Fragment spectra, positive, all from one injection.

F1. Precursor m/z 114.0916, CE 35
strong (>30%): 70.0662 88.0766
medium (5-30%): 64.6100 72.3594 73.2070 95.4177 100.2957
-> Ion C6H12NO+, likely [M+H]+ of C6H11NO; structure open. A better scan would help confirm this. The spectrum may be mixed. Elutes at 18.6 min.
Peak formulas, by exact mass: 88.0766 C4H10NO+ (C2H2 lost) | 70.0662 C4H8N+ (C2H4O lost)

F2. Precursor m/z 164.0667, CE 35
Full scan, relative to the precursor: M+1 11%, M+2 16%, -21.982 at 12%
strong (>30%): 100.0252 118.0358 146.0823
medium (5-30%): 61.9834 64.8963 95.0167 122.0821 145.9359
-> Likely magnesium adduct ion: MgC6H10N3O+. Elutes at 18.7 min.

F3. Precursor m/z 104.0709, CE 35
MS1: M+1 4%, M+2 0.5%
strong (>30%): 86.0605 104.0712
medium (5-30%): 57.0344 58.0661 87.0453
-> Tentatively 3-aminoisobutanoic acid, CC(CN)C(=O)O (C4H9NO2, [M+H]+). Elutes at 18.7 min.
Ranked candidates for C4H9NO2 [M+H]+: 0.62 3-aminoisobutanoic acid, CC(CN)C(=O)O | 0.38 none of these
Peak formulas, by exact mass: 104.0712 C4H10NO2+ precursor | 86.0605 C4H8NO+ (H2O lost) | 58.0661 C3H8N+ (CH2O2 lost) | 57.0344 C3H5O+ (CH5NO lost)

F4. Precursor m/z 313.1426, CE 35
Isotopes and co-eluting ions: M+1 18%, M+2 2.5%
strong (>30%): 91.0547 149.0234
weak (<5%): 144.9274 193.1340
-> Likely Benzyl butyl phthalate, CCCCOC(=O)c1ccccc1C(=O)OCc1ccccc1 or a close isomer (C19H20O4, [M+H]+). Elutes at 18.7 min.
Ranked candidates for C19H20O4 [M+H]+: 0.86 Benzyl butyl phthalate, CCCCOC(=O)c1ccccc1C(=O)OCc1ccccc1 | 0.14 none of these
Peak formulas, by exact mass: 149.0234 C8H5O3+ | 91.0547 C7H7+

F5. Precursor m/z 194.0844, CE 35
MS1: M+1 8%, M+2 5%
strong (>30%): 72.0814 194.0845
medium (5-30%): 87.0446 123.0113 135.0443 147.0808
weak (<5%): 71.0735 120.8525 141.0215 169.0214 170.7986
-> Tentative composition C7H16NO3S+. Elutes at 18.8 min.
Peak formulas, by exact mass: 194.0845 C7H16NO3S+ precursor | 123.0113 C3H7O3S+ (C4H9N lost) | 87.0446 C4H7O2+ | 72.0814 C4H10N+

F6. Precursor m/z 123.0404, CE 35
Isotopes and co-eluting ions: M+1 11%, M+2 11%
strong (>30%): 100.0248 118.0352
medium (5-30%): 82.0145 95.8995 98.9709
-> Likely magnesium adduct ion: MgC4H7N2O+. Elutes at 18.9 min.

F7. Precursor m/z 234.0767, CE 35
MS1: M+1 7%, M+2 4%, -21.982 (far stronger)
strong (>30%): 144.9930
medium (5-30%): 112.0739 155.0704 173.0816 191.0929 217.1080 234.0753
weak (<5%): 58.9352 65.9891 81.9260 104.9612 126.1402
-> Tentatively C[N+](C)(CCO)CCCS(=O)(=O)[O-] (C7H17NO4S, [M+Na]+). Elutes at 18.9 min.
Ranked candidates for C7H17NO4S [M+Na]+: 0.58 C[N+](C)(CCO)CCCS(=O)(=O)[O-] | 0.42 none of these
Peak formulas, by exact mass: 234.0753 C7H17NNaO4S+ precursor | 144.9930 C3H6NaO3S+ (C4H11NO lost) | 112.0739 C4H11NNaO+

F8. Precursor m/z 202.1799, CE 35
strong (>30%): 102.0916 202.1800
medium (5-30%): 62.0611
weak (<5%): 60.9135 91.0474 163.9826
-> [M+H]+ of C11H23NO2, probably 4-Hydroxy-1-(2-hydroxyethyl)-2,2,6,6-tetramethylpiperidine, CC1(C)CC(O)CC(C)(C)N1CCO. The spectrum may be mixed. Elutes at 18.9 min.
Ranked candidates for C11H23NO2 [M+H]+: 0.77 4-Hydroxy-1-(2-hydroxyethyl)-2,2,6,6-tetramethylpiperidine, CC1(C)CC(O)CC(C)(C)N1CCO | 0.23 none of these
Peak formulas, by exact mass: 202.1800 C11H24NO2+ precursor | 102.0916 C5H12NO+ | 62.0611 C2H8NO+

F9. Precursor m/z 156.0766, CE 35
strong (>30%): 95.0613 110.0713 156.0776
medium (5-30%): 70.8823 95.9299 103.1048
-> Ion C6H10N3O2+, likely [M+H]+ of C6H9N3O2; structure open. The spectrum may be mixed. Elutes at 19.0 min.
Ranked candidates for C6H9N3O2 [M+H]+: 0.36 histidine, NC(Cc1c[nH]cn1)C(=O)O | 0.05 3-Imidazolyl-alanine, NC(Cc1ncc[nH]1)C(=O)O | 0.05 Cc1ncc(N)n1CC(=O)O (in silico) | 0.54 none of these
Peak formulas, by exact mass: 156.0776 C6H10N3O2+ precursor | 110.0713 C5H8N3+ (CH2O2 lost) | 95.0613 C5H7N2+ (CH3NO2 lost)

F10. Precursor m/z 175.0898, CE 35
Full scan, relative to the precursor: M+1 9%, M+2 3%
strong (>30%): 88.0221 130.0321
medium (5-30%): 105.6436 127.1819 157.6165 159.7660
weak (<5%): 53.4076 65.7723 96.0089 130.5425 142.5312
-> Ion C7H15N2OS+, likely [M+H]+ of C7H14N2OS; structure open. Elutes at 19.0 min.
Peak formulas, by exact mass: 130.0321 C5H8NOS+ (C2H7N lost) | 88.0221 C3H6NS+ (C4H9NO lost)

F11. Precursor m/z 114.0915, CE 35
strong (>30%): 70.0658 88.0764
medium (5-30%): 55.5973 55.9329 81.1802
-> Composition C6H12NO+; not identified further. The spectrum may be mixed. Elutes at 19.0 min.
Ranked candidates for C6H11NO [M+H]+: 0.14 2,4,5-trimethyl-2,5-dihydro-1,3-oxazole, CC1=NC(C)OC1C | 0.86 none of these
Peak formulas, by exact mass: 88.0764 C4H10NO+ (C2H2 lost) | 70.0658 C4H8N+ (C2H4O lost)

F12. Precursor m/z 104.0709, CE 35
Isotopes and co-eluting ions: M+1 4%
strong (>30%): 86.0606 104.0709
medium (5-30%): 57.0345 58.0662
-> Tentatively 3-aminoisobutanoic acid, CC(CN)C(=O)O (C4H9NO2, [M+H]+). Elutes at 19.1 min.
Ranked candidates for C4H9NO2 [M+H]+: 0.62 3-aminoisobutanoic acid, CC(CN)C(=O)O | 0.38 none of these
Peak formulas, by exact mass: 104.0709 C4H10NO2+ precursor | 86.0606 C4H8NO+ (H2O lost) | 58.0662 C3H8N+ (CH2O2 lost) | 57.0345 C3H5O+ (CH5NO lost)

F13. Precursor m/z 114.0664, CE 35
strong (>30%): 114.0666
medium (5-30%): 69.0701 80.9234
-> Composition C4H8N3O+; not identified further. A better scan would help confirm this. The spectrum may be mixed. Elutes at 19.1 min.

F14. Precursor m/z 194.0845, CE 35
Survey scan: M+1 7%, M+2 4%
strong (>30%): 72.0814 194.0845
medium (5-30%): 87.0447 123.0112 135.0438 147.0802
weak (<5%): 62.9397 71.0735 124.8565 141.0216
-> Ion C7H16NO3S+, likely [M+H-H2O]+ of C7H17NO4S; structure open. A better scan would help confirm this. Elutes at 19.2 min.
Ranked candidates for C7H17NO4S [M+H-H2O]+: 0.32 3-[2-hydroxypropyl(methyl)amino]propane-1-sulfonic acid, CC(O)CN(C)CCCS(=O)(=O)O | 0.68 none of these
Peak formulas, by exact mass: 194.0845 C7H16NO3S+ precursor | 123.0112 C3H7O3S+ (C4H9N lost) | 87.0447 C4H7O2+ | 72.0814 C4H10N+

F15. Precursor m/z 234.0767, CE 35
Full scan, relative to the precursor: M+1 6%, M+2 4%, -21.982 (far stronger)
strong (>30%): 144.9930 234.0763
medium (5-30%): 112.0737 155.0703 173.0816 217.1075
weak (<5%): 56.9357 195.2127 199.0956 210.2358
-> Tentatively C[N+](C)(CCO)CCCS(=O)(=O)[O-] (C7H17NO4S, [M+Na]+). Elutes at 19.3 min.
Ranked candidates for C7H17NO4S [M+Na]+: 0.59 C[N+](C)(CCO)CCCS(=O)(=O)[O-] | 0.41 none of these
Peak formulas, by exact mass: 234.0763 C7H17NNaO4S+ precursor | 144.9930 C3H6NaO3S+ (C4H11NO lost) | 112.0737 C4H11NNaO+

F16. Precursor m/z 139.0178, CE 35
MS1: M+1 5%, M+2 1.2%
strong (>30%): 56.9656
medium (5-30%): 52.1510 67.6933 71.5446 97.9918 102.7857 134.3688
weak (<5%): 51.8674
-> Likely calcium adduct ion: CaC4H7N2O+. A better scan would help confirm this. Elutes at 19.3 min.

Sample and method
Sample origin: Mus musculus
Mass spectrometer: Thermo Q Exactive Orbitrap
Study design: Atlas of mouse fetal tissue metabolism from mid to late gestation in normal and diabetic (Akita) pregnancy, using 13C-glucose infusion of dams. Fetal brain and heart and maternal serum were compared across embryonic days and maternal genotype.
Sample metadata: treatment: 13C-glucose infusion of dam for 3 hours; material: fetal brain; genotype: wild type dam; time: embryonic day 10; health: normal pregnancy (euglycemic)
Study: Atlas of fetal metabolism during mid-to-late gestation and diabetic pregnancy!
